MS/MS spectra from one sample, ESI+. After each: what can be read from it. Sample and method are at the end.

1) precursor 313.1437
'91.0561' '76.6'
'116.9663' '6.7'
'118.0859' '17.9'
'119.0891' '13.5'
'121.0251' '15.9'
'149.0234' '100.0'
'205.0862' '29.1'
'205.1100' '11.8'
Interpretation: Ion formula C19H21O4+; adduct and structure open. This scan alone may not settle the call. Elutes at 1.1 min.

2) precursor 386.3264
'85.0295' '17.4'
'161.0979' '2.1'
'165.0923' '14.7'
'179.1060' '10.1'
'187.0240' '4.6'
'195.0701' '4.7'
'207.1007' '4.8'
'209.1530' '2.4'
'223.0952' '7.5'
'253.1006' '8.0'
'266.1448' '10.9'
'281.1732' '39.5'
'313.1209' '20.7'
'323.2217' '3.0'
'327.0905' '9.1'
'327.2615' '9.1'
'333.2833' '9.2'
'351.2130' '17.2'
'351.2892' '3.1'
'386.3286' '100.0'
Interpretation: Ion formula probably C22H44NO4+. This scan alone may not settle the call. Elutes at 1.1 min.

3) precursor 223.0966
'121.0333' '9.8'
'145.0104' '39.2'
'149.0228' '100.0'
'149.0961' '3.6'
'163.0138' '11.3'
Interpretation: [M+H]+ of C12H14O4; a weak lead is Monobutyl phthalate, CCCCOC(=O)c1ccccc1C(=O)O or something close to it. Class: Benzene and substituted derivatives. This scan alone may not settle the call. Estimated probability 0.54. Elutes at 1.2 min.
Ranked candidates for C12H14O4 [M+H]+: 0.12 Diethyl phthalate, CCOC(=O)c1ccccc1C(=O)OCC; 0.11 Monobutyl phthalate, CCCCOC(=O)c1ccccc1C(=O)O; 0.77 not listed
Peak formulas, by exact mass: 149.0228 C8H5O3+ loss of C4H10O

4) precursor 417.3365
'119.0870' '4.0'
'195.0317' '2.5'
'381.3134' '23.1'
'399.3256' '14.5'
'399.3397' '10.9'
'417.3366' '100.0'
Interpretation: Ion formula probably C27H45O3+. Elutes at 1.2 min.

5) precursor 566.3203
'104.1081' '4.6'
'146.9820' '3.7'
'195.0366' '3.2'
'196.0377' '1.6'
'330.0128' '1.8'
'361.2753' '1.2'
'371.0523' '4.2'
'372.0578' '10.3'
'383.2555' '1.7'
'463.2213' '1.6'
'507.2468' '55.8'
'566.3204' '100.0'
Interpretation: C28H50NNaO7P+; most likely C28H50NO7P as [M+Na]+. No structure assigned. Class: Glycerophospholipids. Estimated probability 0.97. Elutes at 1.3 min.
Peak formulas, by exact mass: 146.9820 C2H5NaO4P+; 507.2468 C25H41NaO7P+ loss of C3H9N; 566.3204 C28H50NNaO7P+ precursor

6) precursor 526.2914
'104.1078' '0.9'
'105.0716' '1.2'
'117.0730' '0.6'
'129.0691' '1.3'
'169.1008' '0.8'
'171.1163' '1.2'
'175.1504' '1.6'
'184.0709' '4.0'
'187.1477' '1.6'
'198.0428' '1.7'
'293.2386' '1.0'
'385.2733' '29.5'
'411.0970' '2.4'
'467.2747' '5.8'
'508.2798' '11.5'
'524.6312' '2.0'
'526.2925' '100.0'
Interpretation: Ion formula C27H45NO7P+; adduct and structure open. Class: Glycerophospholipids. This scan alone may not settle the call. Estimated probability 0.97. Elutes at 1.3 min.
Peak formulas, by exact mass: 129.0691 C10H9+; 187.1477 C14H19+; 385.2733 C25H37O3+; 526.2925 C27H45NO7P+ precursor

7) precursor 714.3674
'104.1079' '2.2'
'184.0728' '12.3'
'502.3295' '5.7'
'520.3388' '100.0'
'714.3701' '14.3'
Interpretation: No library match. Ranked ion formulas (unconfirmed): C35H56NO14+ 0.25. Elutes at 1.3 min.

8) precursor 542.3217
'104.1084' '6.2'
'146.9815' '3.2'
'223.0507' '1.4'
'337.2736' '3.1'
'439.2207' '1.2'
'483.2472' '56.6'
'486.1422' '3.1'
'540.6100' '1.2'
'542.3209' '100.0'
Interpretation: C26H50NNaO7P+; most likely C26H50NO7P as [M+Na]+. No structure assigned. Class: Glycerophospholipids. Estimated probability 0.92. Elutes at 1.4 min.
Peak formulas, by exact mass: 146.9815 C2H5NaO4P+; 483.2472 C23H41NaO7P+ loss of C3H9N; 542.3209 C26H50NNaO7P+ precursor

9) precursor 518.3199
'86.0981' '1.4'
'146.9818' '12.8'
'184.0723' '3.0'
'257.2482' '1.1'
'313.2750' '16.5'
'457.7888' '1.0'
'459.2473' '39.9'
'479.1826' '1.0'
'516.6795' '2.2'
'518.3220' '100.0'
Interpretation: A weak lead: LPC 16:0, C24H50NO7P, [M+Na]+. Estimated probability 0.63. Elutes at 1.4 min.
Peak formulas, by exact mass: 146.9818 C2H5NaO4P+; 313.2750 C19H37O3+; 459.2473 C21H41NaO7P+ loss of C3H9N; 518.3220 C24H50NNaO7P+ precursor

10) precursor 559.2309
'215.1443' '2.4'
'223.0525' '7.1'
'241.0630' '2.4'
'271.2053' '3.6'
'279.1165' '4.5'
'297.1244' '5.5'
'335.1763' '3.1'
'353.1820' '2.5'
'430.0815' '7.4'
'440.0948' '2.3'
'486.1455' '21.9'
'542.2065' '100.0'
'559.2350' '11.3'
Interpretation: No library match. Ranked ion formulas (unconfirmed): C25H39N2O10S+ 0.27; C32H32N4NaO4+ 0.11; C28H36ClN4O6+ 0.10. Precursor loses NH3 to 542.2065. Elutes at 1.5 min.

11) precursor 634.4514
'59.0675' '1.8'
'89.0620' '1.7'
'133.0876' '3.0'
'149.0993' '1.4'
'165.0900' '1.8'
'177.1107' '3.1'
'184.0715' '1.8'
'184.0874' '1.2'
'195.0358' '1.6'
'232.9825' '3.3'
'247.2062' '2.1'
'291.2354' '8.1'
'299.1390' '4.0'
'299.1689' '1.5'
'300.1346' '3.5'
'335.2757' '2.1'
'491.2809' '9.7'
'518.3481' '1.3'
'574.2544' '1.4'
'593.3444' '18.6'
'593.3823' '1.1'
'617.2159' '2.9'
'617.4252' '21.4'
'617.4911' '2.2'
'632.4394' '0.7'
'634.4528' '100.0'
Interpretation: Ion formula C33H64NO10+; adduct and structure open. This scan alone may not settle the call. Elutes at 1.5 min.

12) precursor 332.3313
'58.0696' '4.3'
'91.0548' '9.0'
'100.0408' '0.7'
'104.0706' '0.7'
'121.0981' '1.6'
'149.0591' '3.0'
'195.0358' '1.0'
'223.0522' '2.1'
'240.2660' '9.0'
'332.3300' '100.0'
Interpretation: Ion formula probably C23H42N+. This scan alone may not settle the call. Elutes at 1.5 min.

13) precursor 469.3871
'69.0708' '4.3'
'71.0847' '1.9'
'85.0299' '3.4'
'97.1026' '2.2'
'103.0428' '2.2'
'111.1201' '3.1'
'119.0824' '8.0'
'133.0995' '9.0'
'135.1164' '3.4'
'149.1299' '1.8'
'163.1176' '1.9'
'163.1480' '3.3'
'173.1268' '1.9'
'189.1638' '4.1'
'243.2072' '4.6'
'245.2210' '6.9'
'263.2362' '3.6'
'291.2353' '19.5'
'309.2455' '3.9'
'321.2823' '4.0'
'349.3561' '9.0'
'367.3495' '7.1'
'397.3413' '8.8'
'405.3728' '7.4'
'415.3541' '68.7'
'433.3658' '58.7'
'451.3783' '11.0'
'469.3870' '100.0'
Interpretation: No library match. Formula: undetermined. Precursor loses H2O to 451.3783, CH2O2 + H2O to 405.3728. Small ions: 69.0708 C5H9+. Elutes at 1.5 min.

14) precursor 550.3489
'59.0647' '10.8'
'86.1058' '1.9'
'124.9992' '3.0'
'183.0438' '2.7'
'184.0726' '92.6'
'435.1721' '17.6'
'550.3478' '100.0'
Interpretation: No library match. Ranked ion formulas (unconfirmed): C27H53NO8P+ 0.45. Elutes at 1.8 min.

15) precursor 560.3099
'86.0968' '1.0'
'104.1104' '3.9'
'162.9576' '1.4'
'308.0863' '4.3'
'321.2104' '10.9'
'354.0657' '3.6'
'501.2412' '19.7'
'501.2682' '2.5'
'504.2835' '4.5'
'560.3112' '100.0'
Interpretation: Likely the lipid LPC 18:1 (C26H52NO7P, [M+K]+). This scan alone may not settle the call. Estimated probability 0.71. Elutes at 1.8 min.
Peak formulas, by exact mass: 86.0968 C5H12N+; 501.2412 C23H43KO7P+ loss of C3H9N; 504.2835 C23H48KNO6P+ loss of C3H4O; 560.3112 C26H52KNO7P+ precursor

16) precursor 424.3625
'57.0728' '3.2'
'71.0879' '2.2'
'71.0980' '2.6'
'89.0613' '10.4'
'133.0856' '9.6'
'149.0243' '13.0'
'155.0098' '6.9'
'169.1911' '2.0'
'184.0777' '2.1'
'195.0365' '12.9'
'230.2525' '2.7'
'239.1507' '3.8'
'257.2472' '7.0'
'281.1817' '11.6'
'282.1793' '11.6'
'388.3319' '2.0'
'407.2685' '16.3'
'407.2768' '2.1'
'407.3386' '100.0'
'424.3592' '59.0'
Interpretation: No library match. Formula: undetermined. Precursor loses NH3 to 407.3386. Elutes at 1.8 min.

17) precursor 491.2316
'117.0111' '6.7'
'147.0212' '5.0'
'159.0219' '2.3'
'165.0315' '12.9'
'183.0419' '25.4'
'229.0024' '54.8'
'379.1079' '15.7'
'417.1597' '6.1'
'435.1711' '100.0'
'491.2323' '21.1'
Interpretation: Ion formula probably C23H41O7P2+. Class: Benzene and substituted derivatives. Estimated probability 0.59. Elutes at 1.8 min.
Peak formulas, by exact mass: 147.0212 C5H8O3P+; 165.0315 C5H10O4P+; 229.0024 C5H11O6P2+; 379.1079 C15H25O7P2+; 417.1597 C19H31O6P2+ loss of C4H10O; 435.1711 C19H33O7P2+ loss of C4H8; 491.2323 C23H41O7P2+ precursor

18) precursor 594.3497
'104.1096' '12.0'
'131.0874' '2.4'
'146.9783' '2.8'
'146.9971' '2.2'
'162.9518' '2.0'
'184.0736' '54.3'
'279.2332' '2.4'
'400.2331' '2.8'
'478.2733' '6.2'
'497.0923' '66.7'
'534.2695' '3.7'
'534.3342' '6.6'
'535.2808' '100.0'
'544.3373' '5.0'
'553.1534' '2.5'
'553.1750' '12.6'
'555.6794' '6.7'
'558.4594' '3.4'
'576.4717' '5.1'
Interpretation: Likely the lipid LPC 22:4 (C30H54NO7P, [M+Na]+). This scan alone may not settle the call. Estimated probability 0.83. Elutes at 1.9 min.
Peak formulas, by exact mass: 535.2808 C27H45NaO7P+ loss of C3H9N; 544.3373 C26H52NNaO7P+ loss of C4H2

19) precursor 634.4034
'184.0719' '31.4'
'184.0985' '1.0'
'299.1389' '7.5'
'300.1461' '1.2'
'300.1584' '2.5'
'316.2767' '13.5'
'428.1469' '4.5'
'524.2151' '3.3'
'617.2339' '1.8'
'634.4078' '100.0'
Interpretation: Ion formula probably C32H61NO9P+. This scan alone may not settle the call. Elutes at 1.9 min.

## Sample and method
Study organism: Homo sapiens/Rattus norvegicus
Study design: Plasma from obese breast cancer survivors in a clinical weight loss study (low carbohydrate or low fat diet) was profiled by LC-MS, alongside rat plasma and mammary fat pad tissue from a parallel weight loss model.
Method: QTOF positive mode
Study: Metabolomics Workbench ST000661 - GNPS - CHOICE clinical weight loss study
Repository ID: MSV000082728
